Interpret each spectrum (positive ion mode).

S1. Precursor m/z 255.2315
- intense (50-100%): 87.044 [C4H7O2+], 172.097
- moderate (15-50%): 57.070 [C4H9+], 69.070 [C5H9+], 83.086 [C6H11+], 97.101 [C7H13+]
- faint (0-15%): 55.055 [C4H7+], 67.054 [C5H7+], 71.086 [C5H11+], 81.070 [C6H9+], 85.101 [C6H13+], 86.060, 88.047, 93.070 [C7H9+], 95.086 [C7H11+], 97.065 [C6H9O+], 101.060 [C5H9O2+], 107.086 [C8H11+], 109.101 [C8H13+], 111.081 [C7H11O+], 111.117 [C8H15+], 121.101, 123.117 [C9H15+], 125.096, 135.117 [C10H15+], 139.112 [C9H15O+], 149.132, 153.127 [C10H17O+], 163.148, 173.100, 186.113, 194.079, 219.211 [C16H27+ loss of 2 H2O], 237.222 [C16H29O+ loss of H2O]
Call: Composition C16H31O2+; not identified further. Confidence 1.00. Elutes at 295 s.

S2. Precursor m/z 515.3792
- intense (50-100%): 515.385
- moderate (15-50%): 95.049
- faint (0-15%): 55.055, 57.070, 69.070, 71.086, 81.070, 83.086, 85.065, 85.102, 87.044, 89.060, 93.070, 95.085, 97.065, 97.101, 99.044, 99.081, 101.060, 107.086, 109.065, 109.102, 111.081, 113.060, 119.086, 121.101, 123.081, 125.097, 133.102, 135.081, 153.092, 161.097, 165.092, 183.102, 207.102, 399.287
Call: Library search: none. Candidate ion formulas, none certain: C26H51N4O6+ 0.10. By mass alone: 165.092 C10H13O2+, 153.092 C9H13O2+, 135.081 C9H11O+, 133.102 C10H13+, 119.086 C9H11+, 113.060 C6H9O2+, 111.081 C7H11O+, 109.102 C8H13+, 109.065 C7H9O+, 107.086 C8H11+, 101.060 C5H9O2+, 99.081 C6H11O+, 99.044 C5H7O2+, 97.101 C7H13+, 97.065 C6H9O+, 95.085 C7H11+, 93.070 C7H9+, 89.060 C4H9O2+, 87.044 C4H7O2+, 85.102 C6H13+, 85.065 C5H9O+, 83.086 C6H11+, 81.070 C6H9+, 71.086 C5H11+, 69.070 C5H9+, 57.070 C4H9+, 55.055 C4H7+. Possible markers: 89.060 (polyethylene glycol unit). Elutes at 295 s.

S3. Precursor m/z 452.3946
- intense (50-100%): 89.060, 133.086
- moderate (15-50%): 57.070 [C4H9+], 71.086 [C5H11+], 85.101 [C6H13+], 239.149 [C10H23O6+]
- faint (0-15%): 151.097 [C6H15O4+], 177.112, 435.368 [C24H51O6+ loss of NH3]
Call: Tentatively CCCCCCCCCCCCCCOCCOCCOCCOCCOCCO or a related isomer (C24H50O6, [M+NH4]+). Class: Organooxygen compounds. Confidence 0.55. Elutes at 295 s.
Possible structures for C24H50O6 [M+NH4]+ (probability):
- CCCCCCCCCCCCCCOCCOCCOCCOCCOCCO, p=55%
- none of these, p=45%

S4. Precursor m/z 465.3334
- intense (50-100%): 71.086 [C5H11+], 89.060, 133.086, 465.333 [C29H46NaO3+ (precursor)]
- moderate (15-50%): 57.070 [C4H9+], 85.101 [C6H13+], 239.149, 449.385
- faint (0-15%): 69.070 [C5H9+], 73.029 [C3H5O2+], 81.070 [C6H9+], 83.086 [C6H11+], 87.044 [C4H7O2+], 95.086 [C7H11+], 97.101 [C7H13+], 99.117 [C7H15+], 103.039 [C4H7O3+], 109.101 [C8H13+], 115.075 [C6H11O2+], 151.097, 177.112, 421.353, 447.347
Call: Tentative composition C29H46NaO3+. This ion alone may not settle the call. Confidence 0.83. Elutes at 296 s.

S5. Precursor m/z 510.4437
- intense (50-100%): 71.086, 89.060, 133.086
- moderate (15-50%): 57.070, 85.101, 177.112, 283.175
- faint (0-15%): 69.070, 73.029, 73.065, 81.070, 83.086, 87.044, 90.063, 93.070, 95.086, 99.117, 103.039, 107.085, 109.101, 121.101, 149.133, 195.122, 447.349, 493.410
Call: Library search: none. Formula: undetermined. By mass alone: 109.101 C8H13+, 95.086 C7H11+, 89.060 C4H9O2+, 87.044 C4H7O2+, 85.101 C6H13+, 81.070 C6H9+, 73.029 C3H5O2+, 71.086 C5H11+, 69.070 C5H9+, 57.070 C4H9+. Possible markers: 89.060 (polyethylene glycol unit). Elutes at 296 s.

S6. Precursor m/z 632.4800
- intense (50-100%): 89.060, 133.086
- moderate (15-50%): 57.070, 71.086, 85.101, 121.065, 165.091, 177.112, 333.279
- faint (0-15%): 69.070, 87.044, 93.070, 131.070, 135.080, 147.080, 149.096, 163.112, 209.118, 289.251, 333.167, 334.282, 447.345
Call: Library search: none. Formula: undetermined. By mass alone: 89.060 C4H9O2+, 87.044 C4H7O2+, 85.101 C6H13+, 71.086 C5H11+, 57.070 C4H9+. Possible markers: 89.060 (polyethylene glycol unit). Elutes at 297 s.

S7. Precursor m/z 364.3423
- intense (50-100%): 89.060, 151.097 [C6H15O4+]
- moderate (15-50%): 57.070 [C4H9+], 71.086 [C5H11+], 85.101 [C6H13+], 90.977, 133.086
- faint (0-15%): 90.063, 107.070 [C4H11O3+], 152.100, 158.964, 347.318
Call: Tentatively 2-[2-(2-tetradecoxyethoxy)ethoxy]ethanol, CCCCCCCCCCCCCCOCCOCCOCCO or a related isomer (C20H42O4, [M+NH4]+). Class: Organooxygen compounds. Confidence 0.70. Elutes at 297 s.
Possible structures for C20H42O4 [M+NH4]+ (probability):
- 2-[2-(2-tetradecoxyethoxy)ethoxy]ethanol, CCCCCCCCCCCCCCOCCOCCOCCO, p=70%
- none of these, p=30%

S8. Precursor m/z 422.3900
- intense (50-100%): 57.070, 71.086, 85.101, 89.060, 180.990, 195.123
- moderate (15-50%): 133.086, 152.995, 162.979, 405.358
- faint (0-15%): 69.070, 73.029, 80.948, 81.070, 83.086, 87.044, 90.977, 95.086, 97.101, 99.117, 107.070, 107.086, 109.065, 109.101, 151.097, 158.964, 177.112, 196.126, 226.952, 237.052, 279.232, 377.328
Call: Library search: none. Formula: undetermined. By mass alone: 109.101 C8H13+, 107.070 C4H11O3+, 99.117 C7H15+, 95.086 C7H11+, 89.060 C4H9O2+, 87.044 C4H7O2+, 85.101 C6H13+, 83.086 C6H11+, 81.070 C6H9+, 73.029 C3H5O2+, 71.086 C5H11+, 69.070 C5H9+, 57.070 C4H9+. Possible markers: 89.060 (polyethylene glycol unit). Elutes at 298 s.

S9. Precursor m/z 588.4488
- intense (50-100%): 89.060, 133.086
- moderate (15-50%): 57.070 [C4H9+], 71.086 [C5H11+], 85.101 [C6H13+], 121.065 [C8H9O+], 165.091 [C10H13O2+], 177.112, 333.278
- faint (0-15%): 59.050 [C3H7O+], 87.044 [C4H7O2+], 93.070 [C7H9+], 131.070 [C6H11O3+], 147.080 [C10H11O+], 149.096 [C10H13O+], 163.111 [C11H15O+], 209.118 [C12H17O3+], 289.252 [C20H33O+], 317.173 [C19H25O4+], 334.282, 403.233 [C20H35O8+], 447.347, 571.420 [C32H59O8+ loss of NH3]
Call: Tentatively CCCCCCCCCCCCc1ccc(OCCOCCOCCOCCOCCOCCOCCO)cc1 or a related isomer (C32H58O8, [M+NH4]+). Confidence 0.52. Elutes at 298 s.
Possible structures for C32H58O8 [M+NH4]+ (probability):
- CCCCCCCCCCCCc1ccc(OCCOCCOCCOCCOCCOCCOCCO)cc1, p=9%
- CCCCCCCCCCC(C)c1ccc(OCCOCCOCCOCCOCCOCCOCCO)cc1 (in silico), p=3%
- none of these, p=88%

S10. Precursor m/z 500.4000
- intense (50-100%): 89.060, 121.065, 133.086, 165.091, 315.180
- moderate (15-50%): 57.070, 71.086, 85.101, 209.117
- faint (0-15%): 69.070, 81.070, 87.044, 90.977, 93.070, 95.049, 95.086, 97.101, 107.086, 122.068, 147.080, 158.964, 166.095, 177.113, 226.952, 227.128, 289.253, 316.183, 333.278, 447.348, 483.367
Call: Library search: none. Formula: undetermined. By mass alone: 133.086 C6H13O3+, 95.086 C7H11+, 93.070 C7H9+, 89.060 C4H9O2+, 87.044 C4H7O2+, 85.101 C6H13+, 81.070 C6H9+, 71.086 C5H11+, 57.070 C4H9+. Possible markers: 133.086 (polyethylene glycol unit), 89.060 (polyethylene glycol unit). Elutes at 298 s.

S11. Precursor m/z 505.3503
- intense (50-100%): 505.350 [C30H49O6+ (precursor)]
- moderate (15-50%): 101.060 [C5H9O2+]
- faint (0-15%): 57.070 [C4H9+], 59.050 [C3H7O+], 67.055 [C5H7+], 69.070 [C5H9+], 71.086 [C5H11+], 81.070 [C6H9+], 83.086 [C6H11+], 87.044 [C4H7O2+], 89.060, 93.070 [C7H9+], 95.086 [C7H11+], 97.065 [C6H9O+], 97.102 [C7H13+], 99.044 [C5H7O2+], 107.085 [C8H11+], 109.065 [C7H9O+], 109.101 [C8H13+], 111.080 [C7H11O+], 113.060 [C6H9O2+], 115.075 [C6H11O2+], 121.101, 123.117 [C9H15+], 133.086, 133.101 [C10H13+], 135.117 [C10H15+], 145.100 [C11H13+], 167.106 [C10H15O2+], 173.132 [C13H17+], 201.111, 207.137 [C13H19O2+], 321.241 [C20H33O3+], 337.163 [C18H25O6+], 447.347 [C28H47O4+ loss of C2H2O2], 465.334
Call: Tentative composition C30H49O6+. A better scan would help confirm this. Confidence 0.71. Elutes at 298 s.

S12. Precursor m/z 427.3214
- intense (50-100%): 81.070 [C6H9+], 95.086 [C7H11+], 340.276 [C24H36O+•], 381.315 [C27H41O+ loss of CH2O2]
- moderate (15-50%): 55.055 [C4H7+], 57.070 [C4H9+], 67.055 [C5H7+], 69.070 [C5H9+], 71.086 [C5H11+], 83.086 [C6H11+], 85.065 [C5H9O+], 93.070 [C7H9+], 97.065 [C6H9O+], 97.101 [C7H13+], 107.086 [C8H11+], 109.065 [C7H9O+], 109.101 [C8H13+], 111.080 [C7H11O+], 121.101, 123.117 [C9H15+], 125.096, 127.075 [C7H11O2+], 133.101 [C10H13+], 135.117 [C10H15+], 243.175 [C17H23O+], 325.252 [C23H33O+], 339.269 [C24H35O+ loss of C4H8O2], 382.319, 409.312 [C28H41O2+ loss of H2O]
- faint (0-15%): 85.101 [C6H13+], 99.044 [C5H7O2+], 99.080 [C6H11O+], 111.117 [C8H15+], 137.133 [C10H17+], 147.117 [C11H15+], 193.122 [C12H17O2+]
Call: Tentative composition C28H43O3+. A better scan would help confirm this. Confidence 0.74. Elutes at 299 s.

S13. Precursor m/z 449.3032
- intense (50-100%): 449.305 [C28H42NaO3+ (precursor)]
- moderate (15-50%): 57.070 [C4H9+], 71.086 [C5H11+], 81.070 [C6H9+], 85.101 [C6H13+], 89.060, 95.086 [C7H11+], 133.086
- faint (0-15%): 67.054 [C5H7+], 69.070 [C5H9+], 83.086 [C6H11+], 87.044 [C4H7O2+], 90.977, 93.070 [C7H9+], 95.049 [C6H7O+], 97.101 [C7H13+], 101.060 [C5H9O2+], 105.070 [C8H9+], 107.085 [C8H11+], 109.101 [C8H13+], 111.081 [C7H11O+], 119.085 [C9H11+], 121.101, 123.080, 123.117 [C9H15+], 125.096, 133.101 [C10H13+], 135.117 [C10H15+], 147.116 [C11H15+], 149.057 [C7H10NaO2+], 149.132 [C11H17+], 161.132 [C12H17+], 167.107 [C10H15O2+], 175.148 [C13H19+], 362.259, 447.348
Call: Ion C28H42NaO3+, likely [M+Na]+ of C28H42O3; structure open. A better scan would help confirm this. Confidence 0.72. Elutes at 299 s.

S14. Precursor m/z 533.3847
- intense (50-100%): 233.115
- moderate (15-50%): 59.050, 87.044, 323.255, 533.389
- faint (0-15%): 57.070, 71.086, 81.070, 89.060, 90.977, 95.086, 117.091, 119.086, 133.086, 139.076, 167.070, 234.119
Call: Tentative composition C32H53O6+. This ion alone may not settle the call. Elutes at 299 s.

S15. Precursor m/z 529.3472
- intense (50-100%): 319.224 [C18H32NaO3+], 529.350 [C30H50NaO6+ (precursor)]
- moderate (15-50%): 57.070 [C4H9+], 81.070 [C6H9+], 95.086 [C7H11+], 99.044 [C5H7O2+], 109.101 [C8H13+], 133.101 [C10H13+], 211.133 [C12H19O3+], 233.115 [C12H18NaO3+]
- faint (0-15%): 59.050 [C3H7O+], 69.070 [C5H9+], 71.086 [C5H11+], 85.065 [C5H9O+], 85.101 [C6H13+], 87.044 [C4H7O2+], 89.060, 93.070 [C7H9+], 97.065 [C6H9O+], 97.101 [C7H13+], 101.060 [C5H9O2+], 107.086 [C8H11+], 111.081 [C7H11O+], 113.060 [C6H9O2+], 121.065 [C8H9O+], 125.096, 133.086, 147.117 [C11H15+], 165.091 [C10H13O2+], 167.107 [C10H15O2+], 175.112 [C12H15O+], 193.122 [C12H17O2+], 265.252, 277.217 [C18H29O2+], 283.263 [C18H35O2+], 320.229
Call: Ion C30H50NaO6+, likely [M+Na]+ of C30H50O6; structure open. A better scan would help confirm this. Confidence 0.76. Elutes at 299 s.

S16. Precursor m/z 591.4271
- intense (50-100%): 411.363 [C29H47O+]
- moderate (15-50%): 412.366
- faint (0-15%): 81.070 [C6H9+], 89.060, 429.374 [C29H49O2+]
Call: Ion C35H59O7+, likely [M+H]+ of C35H58O7; structure open. Class: Steroids and steroid derivatives. Confidence 0.86. Elutes at 299 s.
Possible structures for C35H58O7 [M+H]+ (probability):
- CCC(CCC(C)C1CCC2C3C(=O)C=C4CC(OC5OC(CO)C(O)C(O)C5O)CCC4(C)C3CCC12C)C(C)C, p=49%
- none of these, p=51%

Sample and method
Organism or sample type: Homo sapiens
Instrument: Q Exactive
Study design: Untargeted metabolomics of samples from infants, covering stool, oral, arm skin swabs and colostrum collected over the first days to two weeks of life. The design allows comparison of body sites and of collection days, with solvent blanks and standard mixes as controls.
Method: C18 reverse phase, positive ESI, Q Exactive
Material: oral cavity swab
Time: day 6
Extract: ethanol-water (9:1)
Tags: SEED, untargeted metabolomics, fecal
